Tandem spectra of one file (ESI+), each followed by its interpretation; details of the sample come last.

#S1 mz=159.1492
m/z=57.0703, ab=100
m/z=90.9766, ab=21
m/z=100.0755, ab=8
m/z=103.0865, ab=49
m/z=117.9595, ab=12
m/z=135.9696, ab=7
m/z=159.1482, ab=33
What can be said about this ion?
[M+H]+ of C8H18N2O, probably N-Nitrosodibutylamine (NDBA), CCCCN(CCCC)N=O. Confidence 0.72. Observed at 314 s.
Assigned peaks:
159.1482: precursor
103.0865: C4H11N2O+ (piece *N(CCCC)N=O)
100.0755: C5H10NO+ loss of C3H9N
57.0703: C4H9+ (piece *CCCC)
Ranked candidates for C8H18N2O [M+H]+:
72% N-Nitrosodibutylamine (NDBA), CCCCN(CCCC)N=O
9% N,N-bis(2-methylpropyl)nitrous amide, CC(C)CN(CC(C)C)N=O
19% something else

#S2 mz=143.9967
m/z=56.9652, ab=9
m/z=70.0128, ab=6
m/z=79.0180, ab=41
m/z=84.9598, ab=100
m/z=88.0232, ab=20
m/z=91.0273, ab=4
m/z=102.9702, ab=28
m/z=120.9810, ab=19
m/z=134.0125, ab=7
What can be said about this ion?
Likely inorganic or metal-containing ion. This scan alone may not settle the call. Confidence 0.78. Observed at 316 s.

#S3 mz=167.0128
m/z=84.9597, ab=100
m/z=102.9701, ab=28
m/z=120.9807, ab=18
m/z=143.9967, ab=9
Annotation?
Likely inorganic or metal-containing ion. Confidence 0.80. Observed at 368 s.

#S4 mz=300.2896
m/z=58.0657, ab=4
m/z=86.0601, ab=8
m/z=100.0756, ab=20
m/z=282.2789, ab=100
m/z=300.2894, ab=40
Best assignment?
A weak lead: SPB 18:1;O2, C18H37NO2, [M+H]+. Confidence 0.58. Observed at 355 s.
Assigned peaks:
300.2894: precursor
282.2789: C18H36NO+ loss of H2O
100.0756: C5H10NO+
86.0601: C4H8NO+
58.0657: C3H8N+

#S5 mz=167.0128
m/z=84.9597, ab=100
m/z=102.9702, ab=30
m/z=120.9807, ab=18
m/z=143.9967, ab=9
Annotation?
Likely inorganic or metal-containing ion. Confidence 0.80. Observed at 279 s.

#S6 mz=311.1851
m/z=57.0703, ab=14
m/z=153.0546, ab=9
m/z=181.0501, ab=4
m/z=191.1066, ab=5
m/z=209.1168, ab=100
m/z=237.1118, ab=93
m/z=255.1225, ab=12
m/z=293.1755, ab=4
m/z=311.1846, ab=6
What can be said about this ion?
C17H27O5+; most likely C17H26O5 as [M+H]+. No structure assigned. Confidence 0.83. Observed at 313 s.
Assigned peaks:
311.1846: precursor
293.1755: C17H25O4+ loss of H2O
255.1225: C13H19O5+ loss of C4H8
237.1118: C13H17O4+ loss of C4H10O
209.1168: C12H17O3+
191.1066: C12H15O2+
181.0501: C9H9O4+
153.0546: C8H9O3+
57.0703: C4H9+

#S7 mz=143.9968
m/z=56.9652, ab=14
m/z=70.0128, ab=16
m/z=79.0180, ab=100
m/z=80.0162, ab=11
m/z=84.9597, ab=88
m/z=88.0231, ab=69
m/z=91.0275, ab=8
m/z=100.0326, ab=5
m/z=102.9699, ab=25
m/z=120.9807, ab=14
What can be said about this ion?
Likely inorganic or metal-containing ion. This scan alone may not settle the call. Confidence 0.78. Observed at 361 s.

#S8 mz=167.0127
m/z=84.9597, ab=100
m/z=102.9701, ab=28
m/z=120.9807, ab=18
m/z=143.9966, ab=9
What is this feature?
Likely inorganic or metal-containing ion. Confidence 0.80. Observed at 301 s.

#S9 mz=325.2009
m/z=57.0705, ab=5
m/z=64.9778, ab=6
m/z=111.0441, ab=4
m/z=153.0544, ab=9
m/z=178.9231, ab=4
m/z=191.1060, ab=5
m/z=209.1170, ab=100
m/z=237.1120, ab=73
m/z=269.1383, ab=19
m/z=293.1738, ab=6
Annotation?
C18H29O5+; most likely C18H28O5 as [M+H]+. No structure assigned. Confidence 0.83. Observed at 362 s.
Assigned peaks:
293.1738: C17H25O4+ loss of CH4O
269.1383: C14H21O5+ loss of C4H8
237.1120: C13H17O4+ loss of C5H12O
209.1170: C12H17O3+
191.1060: C12H15O2+
153.0544: C8H9O3+
111.0441: C6H7O2+
57.0705: C4H9+

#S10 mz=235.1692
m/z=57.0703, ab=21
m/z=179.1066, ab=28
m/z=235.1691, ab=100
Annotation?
[M+H]+ of C15H22O2, probably 3,5-Ditert-butyl-4-hydroxybenzaldehyde, CC(C)(C)c1cc(C=O)cc(C(C)(C)C)c1O. Confidence 0.88. Observed at 380 s.
Assigned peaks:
235.1691: precursor
179.1066: C11H15O2+ (piece *c1cc(C=O)cc(C(C)(C)C)c1O)
57.0703: C4H9+ (piece *C(C)(C)C)
Ranked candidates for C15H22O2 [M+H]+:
88% 3,5-Ditert-butyl-4-hydroxybenzaldehyde, CC(C)(C)c1cc(C=O)cc(C(C)(C)C)c1O
6% 3,5-Di-tert-butylsalicylaldehyde, CC(C)(C)c1cc(C=O)c(O)c(C(C)(C)C)c1
6% something else

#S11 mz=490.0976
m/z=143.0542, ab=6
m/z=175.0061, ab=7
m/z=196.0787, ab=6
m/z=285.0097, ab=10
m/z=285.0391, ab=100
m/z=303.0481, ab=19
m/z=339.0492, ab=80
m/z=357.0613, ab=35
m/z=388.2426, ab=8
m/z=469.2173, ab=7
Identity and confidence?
[M+NH4]+ of C22H16O12, probably Fumarprotocetraric Acid, Cc1cc(O)c(C=O)c2c1C(=O)Oc1c(COC(=O)C=CC(=O)O)c(O)c(C(=O)O)c(C)c1O2. Class: Depsides and depsidones. Confidence 0.86. Observed at 292 s.
Assigned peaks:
357.0613: C18H13O8+
339.0492: C18H11O7+
285.0391: C15H9O6+
285.0097: C7H9O12+
Ranked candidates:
86% Fumarprotocetraric Acid, Cc1cc(O)c(C=O)c2c1C(=O)Oc1c(COC(=O)C=CC(=O)O)c(O)c(C(=O)O)c(C)c1O2 as [M+NH4]+
3% Cc1cc(O)c(C=O)c2c1C(=O)Oc1c(CO)c(O)c(C(=O)NC(CC(=O)O)C(=O)O)c(C)c1O2 as [M+H]+ (in silico)
11% something else

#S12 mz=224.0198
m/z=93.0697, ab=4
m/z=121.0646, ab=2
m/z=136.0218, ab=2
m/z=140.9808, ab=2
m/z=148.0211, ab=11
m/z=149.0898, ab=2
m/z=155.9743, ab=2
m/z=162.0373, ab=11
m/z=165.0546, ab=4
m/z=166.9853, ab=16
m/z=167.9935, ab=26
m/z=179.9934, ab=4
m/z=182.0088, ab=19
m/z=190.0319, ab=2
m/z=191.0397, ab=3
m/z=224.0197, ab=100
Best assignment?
[M+H]+ of C10H9NOS2, probably 1-(1,3-benzothiazol-2-ylsulfanyl)propan-2-one, CC(=O)CSc1nc2ccccc2s1. Confidence 0.75. Observed at 288 s.
Assigned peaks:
224.0197: precursor
191.0397: C10H9NOS+•
190.0319: C10H8NOS+ loss of H2S
182.0088: C8H8NS2+ loss of C2H2O
179.9934: C8H6NS2+ loss of C2H4O
167.9935: C7H6NS2+ (piece *Sc1nc2ccccc2s1)
166.9853: C7H5NS2+•
162.0373: C9H8NS+ loss of CH2OS
148.0211: C8H6NS+ loss of C2H4OS
136.0218: C7H6NS+ (piece *c1nc2ccccc2s1)
121.0646: C8H9O+
93.0697: C7H9+
Ranked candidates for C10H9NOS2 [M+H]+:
75% 1-(1,3-benzothiazol-2-ylsulfanyl)propan-2-one, CC(=O)CSc1nc2ccccc2s1
25% something else

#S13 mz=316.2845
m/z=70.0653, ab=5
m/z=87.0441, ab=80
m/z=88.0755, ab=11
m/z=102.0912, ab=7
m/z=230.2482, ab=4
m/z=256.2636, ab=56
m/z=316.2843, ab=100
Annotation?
Tentatively 2-[dodecyl(2-hydroxyethyl)amino]ethyl acetate, CCCCCCCCCCCCN(CCO)CCOC(C)=O or a related isomer (C18H37NO3, [M+H]+). Confidence 0.51. Observed at 323 s.
Assigned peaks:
316.2843: precursor
256.2636: C16H34NO+ loss of C2H4O2
230.2482: C14H32NO+ loss of C4H6O2
102.0912: C5H12NO+
88.0755: C4H10NO+
87.0441: C4H7O2+
70.0653: C4H8N+
Ranked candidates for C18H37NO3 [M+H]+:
35% 2-[dodecyl(2-hydroxyethyl)amino]ethyl acetate, CCCCCCCCCCCCN(CCO)CCOC(C)=O
65% something else

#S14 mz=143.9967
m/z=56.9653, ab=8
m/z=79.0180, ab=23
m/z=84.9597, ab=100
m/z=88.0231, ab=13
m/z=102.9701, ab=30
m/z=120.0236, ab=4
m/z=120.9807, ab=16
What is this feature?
Likely inorganic or metal-containing ion. This scan alone may not settle the call. Confidence 0.78. Observed at 271 s.

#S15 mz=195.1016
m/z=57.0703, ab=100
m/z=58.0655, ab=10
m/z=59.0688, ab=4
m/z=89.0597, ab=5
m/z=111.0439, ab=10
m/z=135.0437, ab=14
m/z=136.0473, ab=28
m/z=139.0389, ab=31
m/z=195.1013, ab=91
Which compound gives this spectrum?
Best ion formula, uncertain: C11H15O3+. Confidence 0.50. Observed at 284 s.
Assigned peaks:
195.1013: precursor
139.0389: C7H7O3+ loss of C4H8
135.0437: C8H7O2+ loss of C3H8O
111.0439: C6H7O2+ loss of C5H8O
57.0703: C4H9+

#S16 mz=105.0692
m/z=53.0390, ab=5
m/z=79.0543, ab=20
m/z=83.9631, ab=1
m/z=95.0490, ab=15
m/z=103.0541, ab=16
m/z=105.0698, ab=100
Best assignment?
No formula scored well. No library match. Observed at 265 s.

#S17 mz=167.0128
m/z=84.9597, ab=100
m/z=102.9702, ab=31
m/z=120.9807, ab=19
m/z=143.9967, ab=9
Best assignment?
Likely inorganic or metal-containing ion. Confidence 0.80. Observed at 323 s.

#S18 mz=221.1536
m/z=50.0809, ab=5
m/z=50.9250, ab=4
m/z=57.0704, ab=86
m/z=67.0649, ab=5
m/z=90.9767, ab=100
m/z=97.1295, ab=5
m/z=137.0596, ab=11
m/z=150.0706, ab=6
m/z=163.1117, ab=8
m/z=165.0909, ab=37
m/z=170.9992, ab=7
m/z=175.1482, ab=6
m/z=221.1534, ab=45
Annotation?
Ion formula C14H21O2+; adduct and structure open. Class: Prenol lipids. Confidence 1.00. Observed at 368 s.
Assigned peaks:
221.1534: precursor
175.1482: C13H19+ loss of CH2O2
165.0909: C10H13O2+ loss of C4H8
163.1117: C11H15O+ loss of C3H6O
137.0596: C8H9O2+ loss of C6H12
57.0704: C4H9+

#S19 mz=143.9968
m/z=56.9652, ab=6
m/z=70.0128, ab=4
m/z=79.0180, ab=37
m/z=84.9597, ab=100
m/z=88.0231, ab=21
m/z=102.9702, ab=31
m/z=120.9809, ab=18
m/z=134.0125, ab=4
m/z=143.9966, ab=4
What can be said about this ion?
Likely inorganic or metal-containing ion. This scan alone may not settle the call. Confidence 0.78. Observed at 294 s.

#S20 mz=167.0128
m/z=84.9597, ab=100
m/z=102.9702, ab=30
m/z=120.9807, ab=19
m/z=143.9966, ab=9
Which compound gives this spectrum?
Likely inorganic or metal-containing ion. Confidence 0.80. Observed at 346 s.

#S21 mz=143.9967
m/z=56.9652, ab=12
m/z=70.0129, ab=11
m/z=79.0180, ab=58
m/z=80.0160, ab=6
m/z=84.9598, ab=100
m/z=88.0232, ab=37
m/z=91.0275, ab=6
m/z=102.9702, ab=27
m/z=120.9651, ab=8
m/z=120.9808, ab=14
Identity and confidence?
Likely inorganic or metal-containing ion. This scan alone may not settle the call. Confidence 0.78. Observed at 338 s.

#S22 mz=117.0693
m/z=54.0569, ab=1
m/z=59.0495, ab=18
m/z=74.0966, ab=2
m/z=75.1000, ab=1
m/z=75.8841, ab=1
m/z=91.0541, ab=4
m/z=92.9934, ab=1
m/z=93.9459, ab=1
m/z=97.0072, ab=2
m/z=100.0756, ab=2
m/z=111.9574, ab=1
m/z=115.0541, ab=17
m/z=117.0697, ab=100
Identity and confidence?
Ion formula C9H9+; adduct and structure open. This scan alone may not settle the call. Observed at 265 s.

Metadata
MS platform: Q Exactive
Method: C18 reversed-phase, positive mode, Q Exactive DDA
Run type: blank
Project: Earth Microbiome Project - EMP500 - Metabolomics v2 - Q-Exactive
